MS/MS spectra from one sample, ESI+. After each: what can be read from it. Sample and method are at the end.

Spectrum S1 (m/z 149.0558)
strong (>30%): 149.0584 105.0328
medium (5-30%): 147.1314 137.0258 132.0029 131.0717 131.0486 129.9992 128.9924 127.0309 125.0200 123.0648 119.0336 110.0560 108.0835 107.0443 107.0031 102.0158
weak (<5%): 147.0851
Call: Best ion formula, uncertain: C7H10NaO2+. This scan alone may not settle the call. Retention time: 39 s.

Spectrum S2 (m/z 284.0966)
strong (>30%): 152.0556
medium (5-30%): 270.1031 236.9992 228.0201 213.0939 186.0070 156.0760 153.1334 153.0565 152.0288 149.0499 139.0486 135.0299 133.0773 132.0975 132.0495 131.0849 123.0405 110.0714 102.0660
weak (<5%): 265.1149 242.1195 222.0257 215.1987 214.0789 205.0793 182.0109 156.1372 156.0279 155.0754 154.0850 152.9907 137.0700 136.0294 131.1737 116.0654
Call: Ion C10H14N5O5+, likely [M+H]+ of C10H13N5O5; structure open. (p = 0.73). Retention time: 22 s.
Peaks:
  102.0660 C3H8N3O+ loss of C7H6N2O4
  110.0714 C5H8N3+ loss of C5H6N2O5
  123.0405 C2H7N2O4+ loss of C8H7N3O
  137.0700 C7H9N2O+ loss of C3H5N3O4
  139.0486 C6H7N2O2+ loss of C4H7N3O3
  152.0556 C5H6N5O+ loss of C5H8O4
  154.0850 C8H12NO2+ loss of C2H2N4O3
  156.0760 C6H10N3O2+ loss of C4H4N2O3
  214.0789 C8H12N3O4+ loss of C2H2N2O
  222.0257 C7H4N5O4+ loss of C3H10O

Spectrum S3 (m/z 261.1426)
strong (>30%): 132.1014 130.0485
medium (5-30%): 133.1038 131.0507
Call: Ion C11H21N2O5+, likely [M+H]+ of C11H20N2O5; structure open. Class: Carboxylic acids and derivatives. (p = 0.80). Retention time: 24 s.
Ranked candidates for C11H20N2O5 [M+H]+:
  2-[[(4S)-4-amino-4-carboxybutanoyl]amino]hexanoic acid, CCCCC(NC(=O)CCC(N)C(=O)O)C(=O)O, p=21%
  gamma-Glu-Ile, CCC(C)C(NC(=O)CCC(N)C(=O)O)C(=O)O, p=16%
  gamma-Glutamylleucine, CC(C)CC(NC(=O)CCC(N)C(=O)O)C(=O)O, p=7%
  not listed, p=56%
Peaks:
  130.0485 C5H8NO3+ loss of C6H13NO2
  132.1014 C6H14NO2+ loss of C5H7NO3

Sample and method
Species: Homo sapiens
Mass spectrometer: maXis
Material: skin swab
Project: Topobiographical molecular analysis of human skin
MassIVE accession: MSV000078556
